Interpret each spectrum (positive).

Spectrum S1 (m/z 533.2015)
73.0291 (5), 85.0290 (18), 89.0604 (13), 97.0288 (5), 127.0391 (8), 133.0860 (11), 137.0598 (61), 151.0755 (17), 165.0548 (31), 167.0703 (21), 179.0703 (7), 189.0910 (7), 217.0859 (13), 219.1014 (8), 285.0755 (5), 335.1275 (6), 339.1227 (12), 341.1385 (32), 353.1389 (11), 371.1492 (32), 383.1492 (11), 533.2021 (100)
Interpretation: Likely formula C27H32O11 ([M+H]+, ion C27H33O11+). Retention 289 s.
Peak assignments: m/z 73.0291 C3H5O2+ | m/z 85.0290 C4H5O2+ | m/z 89.0604 C4H9O2+ | m/z 97.0288 C5H5O2+ | m/z 127.0391 C6H7O3+ | m/z 133.0860 C6H13O3+ | m/z 137.0598 C8H9O2+ | m/z 151.0755 C9H11O2+ | m/z 165.0548 C9H9O3+ | m/z 167.0703 C9H11O3+ | m/z 179.0703 C10H11O3+ | m/z 189.0910 C12H13O2+ | m/z 217.0859 C13H13O3+ | m/z 219.1014 C13H15O3+ | m/z 285.0755 C16H13O5+ | m/z 335.1275 C21H19O4+ (loss of C6H14O7) | m/z 339.1227 C20H19O5+ (loss of C7H14O6) | m/z 341.1385 C20H21O5+ (loss of C7H12O6) | m/z 353.1389 C21H21O5+ (loss of C6H12O6) | m/z 371.1492 C21H23O6+ (loss of C6H10O5) | m/z 383.1492 C22H23O6+ (loss of C5H10O5) | m/z 533.2021 C27H33O11+ (precursor)

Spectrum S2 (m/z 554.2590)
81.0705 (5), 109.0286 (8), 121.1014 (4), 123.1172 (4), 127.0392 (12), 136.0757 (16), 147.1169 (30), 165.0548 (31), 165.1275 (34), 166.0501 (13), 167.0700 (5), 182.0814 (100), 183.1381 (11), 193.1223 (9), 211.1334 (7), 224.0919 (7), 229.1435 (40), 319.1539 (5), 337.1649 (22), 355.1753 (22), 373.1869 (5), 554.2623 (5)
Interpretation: Ion formula probably C27H40NO11+. Retention 295 s.
Peak assignments: m/z 81.0705 C6H9+ | m/z 109.0286 C6H5O2+ | m/z 123.1172 C9H15+ | m/z 127.0392 C6H7O3+ | m/z 136.0757 C8H10NO+ | m/z 147.1169 C11H15+ | m/z 165.0548 C9H9O3+ | m/z 165.1275 C11H17O+ | m/z 166.0501 C8H8NO3+ | m/z 167.0700 C9H11O3+ | m/z 182.0814 C9H12NO3+ | m/z 183.1381 C11H19O2+ | m/z 193.1223 C12H17O2+ | m/z 211.1334 C12H19O3+ | m/z 224.0919 C11H14NO4+ | m/z 229.1435 C12H21O4+ | m/z 319.1539 C18H23O5+ | m/z 337.1649 C18H25O6+ | m/z 355.1753 C18H27O7+ (loss of C9H13NO4) | m/z 373.1869 C18H29O8+ (loss of C9H11NO3) | m/z 554.2623 C27H40NO11+ (precursor)

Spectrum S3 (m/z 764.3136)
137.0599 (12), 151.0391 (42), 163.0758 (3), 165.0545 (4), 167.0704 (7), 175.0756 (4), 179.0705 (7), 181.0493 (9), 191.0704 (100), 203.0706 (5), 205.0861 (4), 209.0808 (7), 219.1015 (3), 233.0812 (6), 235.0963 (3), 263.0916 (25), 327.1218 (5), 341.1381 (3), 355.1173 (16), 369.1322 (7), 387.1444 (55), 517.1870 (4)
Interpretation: Tentatively COc1cc(C2OC(c3cc(OC)c(OC(CO)C(O)c4ccc(OC5OC(CO)C(O)C(O)C5O)c(OC)c4)c(OC)c3)C3COCC23)ccc1O or a related isomer (C37H46O16, [M+NH4]+). Retention 300 s.
Peak assignments: m/z 137.0599 C8H9O2+ | m/z 151.0391 C8H7O3+ | m/z 167.0704 C9H11O3+ | m/z 179.0705 C10H11O3+ | m/z 181.0493 C9H9O4+ | m/z 191.0704 C11H11O3+ | m/z 203.0706 C12H11O3+ | m/z 205.0861 C12H13O3+ | m/z 209.0808 C11H13O4+ | m/z 233.0812 C13H13O4+ | m/z 263.0916 C14H15O5+ | m/z 327.1218 C19H19O5+ | m/z 355.1173 C20H19O6+ | m/z 369.1322 C21H21O6+ | m/z 387.1444 C21H23O7+

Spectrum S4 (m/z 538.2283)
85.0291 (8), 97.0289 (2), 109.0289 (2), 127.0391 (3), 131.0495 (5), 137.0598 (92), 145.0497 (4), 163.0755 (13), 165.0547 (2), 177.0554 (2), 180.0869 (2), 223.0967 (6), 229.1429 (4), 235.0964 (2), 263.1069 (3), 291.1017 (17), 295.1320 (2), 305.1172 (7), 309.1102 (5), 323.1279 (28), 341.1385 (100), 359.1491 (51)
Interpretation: Tentatively Matairesinoside, COc1cc(CC2COC(=O)C2Cc2ccc(OC3OC(CO)C(O)C(O)C3O)c(OC)c2)ccc1O or a related isomer (C26H32O11, [M+NH4]+). Retention 301 s.
Peak assignments: m/z 85.0291 C4H5O2+ | m/z 131.0495 C9H7O+ | m/z 137.0598 C8H9O2+ | m/z 163.0755 C10H11O2+ | m/z 223.0967 C12H15O4+ | m/z 229.1429 C12H21O4+ | m/z 291.1017 C19H15O3+ | m/z 341.1385 C20H21O5+ (loss of C6H15NO6) | m/z 359.1491 C20H23O6+ (loss of C6H13NO5)
Chance of each structure for C26H32O11 [M+NH4]+: Matairesinoside, COc1cc(CC2COC(=O)C2Cc2ccc(OC3OC(CO)C(O)C(O)C3O)c(OC)c2)ccc1O: 0.53 | Styraxlignolide d, COc1cc(CC2C(=O)OCC2Cc2ccc(OC3OC(CO)C(O)C(O)C3O)c(OC)c2)ccc1O: 0.08 | other: 0.39

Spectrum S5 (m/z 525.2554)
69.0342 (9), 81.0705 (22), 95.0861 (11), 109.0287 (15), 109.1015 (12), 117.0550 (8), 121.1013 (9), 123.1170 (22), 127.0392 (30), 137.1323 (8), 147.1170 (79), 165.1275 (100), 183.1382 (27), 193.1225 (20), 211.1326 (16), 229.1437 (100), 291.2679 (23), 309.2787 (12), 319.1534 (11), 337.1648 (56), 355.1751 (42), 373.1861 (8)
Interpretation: Likely formula C23H40O13 ([M+H]+, ion C23H41O13+). Retention 301 s.
Peak assignments: m/z 69.0342 C4H5O+ | m/z 81.0705 C6H9+ | m/z 95.0861 C7H11+ | m/z 109.0287 C6H5O2+ | m/z 109.1015 C8H13+ | m/z 117.0550 C5H9O3+ | m/z 121.1013 C9H13+ | m/z 123.1170 C9H15+ | m/z 127.0392 C6H7O3+ | m/z 137.1323 C10H17+ | m/z 147.1170 C11H15+ | m/z 165.1275 C11H17O+ | m/z 183.1382 C11H19O2+ | m/z 193.1225 C12H17O2+ | m/z 211.1326 C12H19O3+ | m/z 229.1437 C12H21O4+ | m/z 291.2679 C20H35O+ | m/z 373.1861 C18H29O8+ (loss of C5H12O5)

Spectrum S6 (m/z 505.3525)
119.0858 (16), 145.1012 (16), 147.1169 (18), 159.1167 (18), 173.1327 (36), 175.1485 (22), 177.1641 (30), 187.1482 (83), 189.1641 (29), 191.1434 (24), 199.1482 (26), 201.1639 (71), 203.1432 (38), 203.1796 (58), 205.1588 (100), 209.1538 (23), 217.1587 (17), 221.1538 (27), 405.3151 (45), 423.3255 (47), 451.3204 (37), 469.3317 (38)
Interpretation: Tentatively Arjungenin, CC1(C)CCC2(C(=O)O)CCC3(C)C(=CCC4C5(C)CC(O)C(O)C(C)(CO)C5CCC43C)C2C1O or a related isomer (C30H48O6, [M+H]+). Retention 303 s.
Peak assignments: m/z 119.0858 C9H11+ | m/z 145.1012 C11H13+ | m/z 147.1169 C11H15+ | m/z 159.1167 C12H15+ | m/z 173.1327 C13H17+ | m/z 175.1485 C13H19+ | m/z 177.1641 C13H21+ | m/z 187.1482 C14H19+ | m/z 189.1641 C14H21+ | m/z 191.1434 C13H19O+ | m/z 199.1482 C15H19+ | m/z 201.1639 C15H21+ | m/z 203.1432 C14H19O+ | m/z 203.1796 C15H23+ | m/z 205.1588 C14H21O+ | m/z 209.1538 C13H21O2+ | m/z 217.1587 C15H21O+ | m/z 221.1538 C14H21O2+ | m/z 405.3151 C29H41O+ (loss of CH8O5) | m/z 423.3255 C29H43O2+ (loss of CH6O4) | m/z 451.3204 C30H43O3+ (loss of 3 H2O) | m/z 469.3317 C30H45O4+ (loss of 2 H2O)
Chance of each structure for C30H48O6 [M+H]+: Myrianthic acid, CC1CCC2(C(=O)O)CCC3(C)C(=CCC4C5(C)CC(O)C(O)C(C)(CO)C5CCC43C)C2C1(C)O: 0.15 | Arjungenin, CC1(C)CCC2(C(=O)O)CCC3(C)C(=CCC4C5(C)CC(O)C(O)C(C)(CO)C5CCC43C)C2C1O: 0.10 | 1,2,3,19-Tetrahydroxyurs-12-en-28-oic acid, CC1CCC2(C(=O)O)CCC3(C)C(=CCC4C5(C)C(O)C(O)C(O)C(C)(C)C5CCC43C)C2C1(C)O: 0.04 | other: 0.71

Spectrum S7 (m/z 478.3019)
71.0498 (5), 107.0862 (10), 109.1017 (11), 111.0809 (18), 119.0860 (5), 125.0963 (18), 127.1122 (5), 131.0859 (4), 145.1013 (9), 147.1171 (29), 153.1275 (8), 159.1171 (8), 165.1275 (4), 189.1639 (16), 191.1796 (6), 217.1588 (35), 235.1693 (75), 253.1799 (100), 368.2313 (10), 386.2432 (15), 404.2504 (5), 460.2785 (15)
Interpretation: Likely formula C23H40O9 ([M+NH4]+, ion C23H44NO9+). This scan alone may not settle the call. Retention 303 s.
Peak assignments: m/z 71.0498 C4H7O+ | m/z 107.0862 C8H11+ | m/z 109.1017 C8H13+ | m/z 111.0809 C7H11O+ | m/z 119.0860 C9H11+ | m/z 125.0963 C8H13O+ | m/z 127.1122 C8H15O+ | m/z 131.0859 C10H11+ | m/z 145.1013 C11H13+ | m/z 147.1171 C11H15+ | m/z 153.1275 C10H17O+ | m/z 159.1171 C12H15+ | m/z 189.1639 C14H21+ | m/z 191.1796 C14H23+ | m/z 217.1588 C15H21O+ | m/z 235.1693 C15H23O2+ | m/z 253.1799 C15H25O3+

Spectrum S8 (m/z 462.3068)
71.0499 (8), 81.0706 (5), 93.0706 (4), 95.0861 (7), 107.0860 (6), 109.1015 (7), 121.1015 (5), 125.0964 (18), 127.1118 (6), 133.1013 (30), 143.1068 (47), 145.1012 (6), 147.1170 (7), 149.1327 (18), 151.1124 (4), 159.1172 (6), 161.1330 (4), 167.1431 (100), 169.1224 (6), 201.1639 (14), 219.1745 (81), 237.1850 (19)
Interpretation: Likely formula C23H40O8 ([M+NH4]+, ion C23H44NO8+). Retention 305 s.
Peak assignments: m/z 71.0499 C4H7O+ | m/z 81.0706 C6H9+ | m/z 95.0861 C7H11+ | m/z 107.0860 C8H11+ | m/z 109.1015 C8H13+ | m/z 121.1015 C9H13+ | m/z 125.0964 C8H13O+ | m/z 127.1118 C8H15O+ | m/z 133.1013 C10H13+ | m/z 143.1068 C8H15O2+ | m/z 145.1012 C11H13+ | m/z 147.1170 C11H15+ | m/z 149.1327 C11H17+ | m/z 151.1124 C10H15O+ | m/z 159.1172 C12H15+ | m/z 161.1330 C12H17+ | m/z 167.1431 C11H19O+ | m/z 169.1224 C10H17O2+ | m/z 201.1639 C15H21+ | m/z 219.1745 C15H23O+ | m/z 237.1850 C15H25O2+

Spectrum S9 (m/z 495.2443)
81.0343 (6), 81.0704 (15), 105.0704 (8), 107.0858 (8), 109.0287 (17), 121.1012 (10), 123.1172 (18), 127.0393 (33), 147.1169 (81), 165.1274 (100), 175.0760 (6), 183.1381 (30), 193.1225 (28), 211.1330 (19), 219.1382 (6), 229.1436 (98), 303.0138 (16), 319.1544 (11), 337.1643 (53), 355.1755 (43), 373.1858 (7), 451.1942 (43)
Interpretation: Likely formula C22H38O12 ([M+H]+, ion C22H39O12+). Retention 305 s.
Peak assignments: m/z 81.0343 C5H5O+ | m/z 81.0704 C6H9+ | m/z 105.0704 C8H9+ | m/z 107.0858 C8H11+ | m/z 109.0287 C6H5O2+ | m/z 121.1012 C9H13+ | m/z 123.1172 C9H15+ | m/z 127.0393 C6H7O3+ | m/z 147.1169 C11H15+ | m/z 165.1274 C11H17O+ | m/z 175.0760 C11H11O2+ | m/z 183.1381 C11H19O2+ | m/z 193.1225 C12H17O2+ | m/z 211.1330 C12H19O3+ | m/z 219.1382 C14H19O2+ | m/z 229.1436 C12H21O4+ | m/z 373.1858 C18H29O8+ (loss of C4H10O4)

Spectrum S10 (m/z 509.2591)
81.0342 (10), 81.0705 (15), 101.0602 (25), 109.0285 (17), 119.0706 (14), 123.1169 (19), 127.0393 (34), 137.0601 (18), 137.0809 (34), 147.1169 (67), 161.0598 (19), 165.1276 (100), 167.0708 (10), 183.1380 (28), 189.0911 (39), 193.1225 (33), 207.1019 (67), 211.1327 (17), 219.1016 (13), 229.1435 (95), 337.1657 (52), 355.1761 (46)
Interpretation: Ion formula probably C24H37N4O8+. Retention 307 s.
Peak assignments: m/z 81.0342 C5H5O+ | m/z 81.0705 C6H9+ | m/z 101.0602 C5H9O2+ | m/z 109.0285 C6H5O2+ | m/z 119.0706 C5H11O3+ | m/z 123.1169 C9H15+ | m/z 127.0393 C6H7O3+ | m/z 137.0601 C8H9O2+ | m/z 137.0809 C5H13O4+ | m/z 147.1169 C11H15+ | m/z 161.0598 C10H9O2+ | m/z 165.1276 C11H17O+ | m/z 167.0708 C9H11O3+ | m/z 183.1380 C11H19O2+ | m/z 189.0911 C12H13O2+ | m/z 193.1225 C12H17O2+ | m/z 207.1019 C12H15O3+ | m/z 211.1327 C12H19O3+ | m/z 219.1016 C13H15O3+ | m/z 229.1435 C12H21O4+ | m/z 337.1657 C18H25O6+ (loss of C6H12N4O2) | m/z 355.1761 C18H27O7+ (loss of C6H10N4O)

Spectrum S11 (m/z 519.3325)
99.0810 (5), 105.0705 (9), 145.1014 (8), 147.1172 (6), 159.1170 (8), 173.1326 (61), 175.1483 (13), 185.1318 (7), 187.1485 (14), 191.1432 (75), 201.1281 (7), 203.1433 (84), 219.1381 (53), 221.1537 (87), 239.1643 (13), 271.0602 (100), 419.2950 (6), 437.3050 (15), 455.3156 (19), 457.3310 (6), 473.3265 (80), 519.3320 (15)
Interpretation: Tentatively CC1(C)CCC2(C(=O)O)CCC3(C)C(=CCC4C5(C)CC(O)C(O)C(C)(C(=O)O)C5CCC43C)C2C1O or a related isomer (C30H46O7, [M+H]+). Retention 308 s.
Peak assignments: m/z 99.0810 C6H11O+ | m/z 105.0705 C8H9+ | m/z 145.1014 C11H13+ | m/z 147.1172 C11H15+ | m/z 159.1170 C12H15+ | m/z 173.1326 C13H17+ | m/z 175.1483 C13H19+ | m/z 187.1485 C14H19+ | m/z 191.1432 C13H19O+ | m/z 201.1281 C14H17O+ | m/z 203.1433 C14H19O+ | m/z 219.1381 C14H19O2+ | m/z 221.1537 C14H21O2+ | m/z 239.1643 C14H23O3+ | m/z 271.0602 C15H11O5+ | m/z 419.2950 C29H39O2+ (loss of CH8O5) | m/z 437.3050 C29H41O3+ (loss of CH6O4) | m/z 455.3156 C29H43O4+ (loss of CH2O2 + H2O) | m/z 457.3310 C29H45O4+ (loss of CH2O3) | m/z 473.3265 C29H45O5+ (loss of CH2O2) | m/z 519.3320 C30H47O7+ (precursor)

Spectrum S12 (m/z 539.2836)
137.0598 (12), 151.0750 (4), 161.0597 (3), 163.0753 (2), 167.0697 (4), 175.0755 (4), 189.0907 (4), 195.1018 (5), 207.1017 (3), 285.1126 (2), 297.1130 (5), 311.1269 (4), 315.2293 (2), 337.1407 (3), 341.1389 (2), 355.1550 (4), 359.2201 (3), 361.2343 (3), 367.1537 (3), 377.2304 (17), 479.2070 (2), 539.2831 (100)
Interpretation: Composition C26H44NaO10+; not identified further. This scan alone may not settle the call. Retention 310 s.
Peak assignments: m/z 137.0598 C8H9O2+ | m/z 151.0750 C9H11O2+ | m/z 161.0597 C10H9O2+ | m/z 163.0753 C10H11O2+ | m/z 167.0697 C9H11O3+ | m/z 175.0755 C11H11O2+ | m/z 189.0907 C12H13O2+ | m/z 195.1018 C11H15O3+ | m/z 207.1017 C12H15O3+ | m/z 285.1126 C17H17O4+ | m/z 315.2293 C19H32NaO2+ | m/z 359.2201 C20H32NaO4+ (loss of C6H12O6) | m/z 361.2343 C20H34NaO4+ (loss of C6H10O6) | m/z 377.2304 C20H34NaO5+ (loss of C6H10O5) | m/z 539.2831 C26H44NaO10+ (precursor)

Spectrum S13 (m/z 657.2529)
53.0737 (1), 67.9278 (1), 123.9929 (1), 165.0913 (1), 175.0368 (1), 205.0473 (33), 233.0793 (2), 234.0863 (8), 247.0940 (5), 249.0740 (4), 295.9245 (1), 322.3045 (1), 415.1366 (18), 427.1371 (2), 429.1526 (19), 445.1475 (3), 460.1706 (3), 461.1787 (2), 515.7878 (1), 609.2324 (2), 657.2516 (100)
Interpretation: Likely formula C32H42O13 ([M+Na]+, ion C32H42NaO13+). Retention 310 s.
Peak assignments: m/z 205.0473 C9H10NaO4+ | m/z 233.0793 C11H14NaO4+ | m/z 234.0863 C11H15NaO4+• | m/z 247.0940 C12H16NaO4+ | m/z 249.0740 C11H14NaO5+ | m/z 415.1366 C20H24NaO8+ | m/z 427.1371 C21H24NaO8+ | m/z 429.1526 C21H26NaO8+ | m/z 445.1475 C21H26NaO9+ | m/z 461.1787 C22H30NaO9+ (loss of C10H12O4) | m/z 609.2324 C31H38NaO11+ (loss of CH4O2) | m/z 657.2516 C32H42NaO13+ (precursor)
Chance of each structure for C32H42O13 [M+Na]+: COc1cc(C(O)C(CO)Oc2c(OC)cc(C(O)C(CO)Oc3c(OC)cc(CCCO)cc3OC)cc2OC)ccc1O (in silico): 0.13 | other: 0.87

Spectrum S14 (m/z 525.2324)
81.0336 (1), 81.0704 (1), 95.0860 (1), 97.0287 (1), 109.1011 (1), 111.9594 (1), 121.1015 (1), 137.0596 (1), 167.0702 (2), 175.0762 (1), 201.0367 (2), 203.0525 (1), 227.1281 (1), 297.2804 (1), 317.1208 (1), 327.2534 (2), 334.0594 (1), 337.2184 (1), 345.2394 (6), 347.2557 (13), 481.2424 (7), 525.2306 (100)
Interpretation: Ion formula probably C24H38NaO11+. This scan alone may not settle the call. Retention 314 s.
Peak assignments: m/z 81.0336 C5H5O+ | m/z 81.0704 C6H9+ | m/z 95.0860 C7H11+ | m/z 97.0287 C5H5O2+ | m/z 109.1011 C8H13+ | m/z 121.1015 C9H13+ | m/z 137.0596 C8H9O2+ | m/z 167.0702 C9H11O3+ | m/z 175.0762 C11H11O2+ | m/z 201.0367 C6H10NaO6+ | m/z 203.0525 C6H12NaO6+ | m/z 227.1281 C12H19O4+ | m/z 317.1208 C12H22NaO8+ | m/z 327.2534 C19H35O4+ (loss of C5H3NaO7) | m/z 337.2184 C23H29O2+ (loss of CH9NaO9) | m/z 345.2394 C20H34NaO3+ (loss of C4H4O8) | m/z 347.2557 C20H36NaO3+ (loss of C4H2O8) | m/z 481.2424 C23H38NaO9+ (loss of CO2) | m/z 525.2306 C24H38NaO11+ (precursor)

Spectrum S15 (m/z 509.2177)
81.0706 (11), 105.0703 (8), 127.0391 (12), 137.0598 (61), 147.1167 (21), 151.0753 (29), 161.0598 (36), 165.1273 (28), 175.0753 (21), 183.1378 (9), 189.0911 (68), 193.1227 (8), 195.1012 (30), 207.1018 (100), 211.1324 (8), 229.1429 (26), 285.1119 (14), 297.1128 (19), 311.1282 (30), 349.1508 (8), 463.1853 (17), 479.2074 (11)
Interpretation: Likely formula C29H32O8 ([M+H]+, ion C29H33O8+). Retention 315 s.
Peak assignments: m/z 81.0706 C6H9+ | m/z 105.0703 C8H9+ | m/z 127.0391 C6H7O3+ | m/z 137.0598 C8H9O2+ | m/z 147.1167 C11H15+ | m/z 151.0753 C9H11O2+ | m/z 161.0598 C10H9O2+ | m/z 165.1273 C11H17O+ | m/z 175.0753 C11H11O2+ | m/z 183.1378 C11H19O2+ | m/z 189.0911 C12H13O2+ | m/z 193.1227 C12H17O2+ | m/z 195.1012 C11H15O3+ | m/z 207.1018 C12H15O3+ | m/z 211.1324 C12H19O3+ | m/z 229.1429 C12H21O4+ | m/z 285.1119 C17H17O4+ | m/z 297.1128 C18H17O4+ | m/z 311.1282 C19H19O4+ (loss of C10H14O4) | m/z 479.2074 C28H31O7+ (loss of CH2O)

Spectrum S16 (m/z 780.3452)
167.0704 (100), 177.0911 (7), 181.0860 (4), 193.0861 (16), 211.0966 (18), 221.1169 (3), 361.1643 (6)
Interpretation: Likely formula C38H50O16 ([M+NH4]+, ion C38H54NO16+). Retention 317 s.
Peak assignments: m/z 167.0704 C9H11O3+ | m/z 177.0911 C11H13O2+ | m/z 193.0861 C11H13O3+ | m/z 211.0966 C11H15O4+ | m/z 361.1643 C20H25O6+

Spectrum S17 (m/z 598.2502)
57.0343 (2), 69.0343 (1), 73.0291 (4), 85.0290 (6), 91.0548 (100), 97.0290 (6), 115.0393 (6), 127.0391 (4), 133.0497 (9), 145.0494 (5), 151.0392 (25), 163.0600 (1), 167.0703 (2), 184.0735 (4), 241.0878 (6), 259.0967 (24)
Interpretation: Likely formula C28H36O13 ([M+NH4]+, ion C28H40NO13+). Retention 317 s.
Peak assignments: m/z 73.0291 C3H5O2+ | m/z 85.0290 C4H5O2+ | m/z 91.0548 C7H7+ | m/z 97.0290 C5H5O2+ | m/z 115.0393 C5H7O3+ | m/z 133.0497 C5H9O4+ | m/z 145.0494 C6H9O4+ | m/z 151.0392 C8H7O3+ | m/z 259.0967 C15H15O4+

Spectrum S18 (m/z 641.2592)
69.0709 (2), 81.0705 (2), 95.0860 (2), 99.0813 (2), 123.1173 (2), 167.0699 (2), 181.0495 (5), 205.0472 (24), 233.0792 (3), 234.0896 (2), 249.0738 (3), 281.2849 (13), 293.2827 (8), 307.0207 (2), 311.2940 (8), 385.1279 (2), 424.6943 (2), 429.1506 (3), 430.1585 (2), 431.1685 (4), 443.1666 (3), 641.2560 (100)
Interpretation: Low-mass fragments fit 123.1173 C9H15+, 99.0813 C6H11O+, 95.0860 C7H11+, 81.0705 C6H9+. Formula: undetermined. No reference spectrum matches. Retention 318 s.

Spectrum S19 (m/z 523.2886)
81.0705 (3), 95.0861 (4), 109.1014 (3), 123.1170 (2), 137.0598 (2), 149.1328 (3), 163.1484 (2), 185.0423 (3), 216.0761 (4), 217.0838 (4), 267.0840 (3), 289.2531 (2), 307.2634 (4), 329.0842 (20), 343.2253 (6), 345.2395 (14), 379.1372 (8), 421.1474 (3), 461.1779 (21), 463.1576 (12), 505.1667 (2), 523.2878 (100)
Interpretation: Ion formula probably C26H44NaO9+. Retention 318 s.
Peak assignments: m/z 81.0705 C6H9+ | m/z 95.0861 C7H11+ | m/z 109.1014 C8H13+ | m/z 123.1170 C9H15+ | m/z 137.0598 C8H9O2+ | m/z 149.1328 C11H17+ | m/z 163.1484 C12H19+ | m/z 185.0423 C6H10NaO5+ | m/z 216.0761 C11H13NaO3+• | m/z 217.0838 C11H14NaO3+ | m/z 267.0840 C11H16NaO6+ | m/z 289.2531 C20H33O+ | m/z 307.2634 C20H35O2+ | m/z 329.0842 C12H18NaO9+ (loss of C14H26) | m/z 343.2253 C20H32NaO3+ (loss of C6H12O6) | m/z 345.2395 C20H34NaO3+ (loss of C6H10O6) | m/z 379.1372 C17H24NaO8+ (loss of C9H20O) | m/z 523.2878 C26H44NaO9+ (precursor)

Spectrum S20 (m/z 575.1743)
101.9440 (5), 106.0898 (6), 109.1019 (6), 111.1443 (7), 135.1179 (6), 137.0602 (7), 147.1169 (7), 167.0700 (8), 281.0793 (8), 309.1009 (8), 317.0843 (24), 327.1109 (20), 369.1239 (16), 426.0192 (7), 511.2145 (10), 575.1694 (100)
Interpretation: Low-mass fragments fit 147.1169 C11H15+, 135.1179 C10H15+, 109.1019 C8H13+. Formula: undetermined. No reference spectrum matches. Retention 319 s.

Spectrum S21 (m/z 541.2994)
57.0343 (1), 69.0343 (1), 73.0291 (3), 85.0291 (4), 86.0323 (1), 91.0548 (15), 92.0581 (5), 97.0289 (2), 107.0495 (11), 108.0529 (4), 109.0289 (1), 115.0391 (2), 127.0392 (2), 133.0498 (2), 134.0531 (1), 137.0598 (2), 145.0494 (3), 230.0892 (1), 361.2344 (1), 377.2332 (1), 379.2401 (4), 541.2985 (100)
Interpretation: Low-mass fragments fit 127.0392 C6H7O3+, 115.0391 C5H7O3+, 107.0495 C7H7O+, 97.0289 C5H5O2+, 91.0548 C7H7+, 85.0291 C4H5O2+, 73.0291 C3H5O2+, 69.0343 C4H5O+. Formula: undetermined. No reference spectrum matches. Retention 320 s.

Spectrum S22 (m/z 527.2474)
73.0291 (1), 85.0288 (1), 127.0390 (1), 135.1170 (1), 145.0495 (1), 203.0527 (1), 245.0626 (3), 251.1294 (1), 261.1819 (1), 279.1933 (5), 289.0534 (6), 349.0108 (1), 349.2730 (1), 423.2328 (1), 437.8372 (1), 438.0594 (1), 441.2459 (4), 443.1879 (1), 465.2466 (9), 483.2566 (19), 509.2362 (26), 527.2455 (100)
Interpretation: Likely formula C24H40O11 ([M+Na]+, ion C24H40NaO11+). Retention 322 s.
Peak assignments: m/z 85.0288 C4H5O2+ | m/z 127.0390 C6H7O3+ | m/z 245.0626 C8H14NaO7+ | m/z 261.1819 C15H26NaO2+ | m/z 279.1933 C15H28NaO3+ | m/z 289.0534 C9H14NaO9+ | m/z 441.2459 C21H38NaO8+ (loss of C3H2O3) | m/z 465.2466 C23H38NaO8+ (loss of CH2O3) | m/z 483.2566 C23H40NaO9+ (loss of CO2) | m/z 509.2362 C24H38NaO10+ (loss of H2O) | m/z 527.2455 C24H40NaO11+ (precursor)

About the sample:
Source: Quercus velutina
Mass spectrometer: Orbitrap Fusion
Study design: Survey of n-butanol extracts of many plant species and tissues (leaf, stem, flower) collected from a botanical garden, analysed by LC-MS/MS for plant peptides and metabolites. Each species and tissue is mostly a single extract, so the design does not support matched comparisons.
Setting: botanical garden, adult live plants
Material: leaf
Title: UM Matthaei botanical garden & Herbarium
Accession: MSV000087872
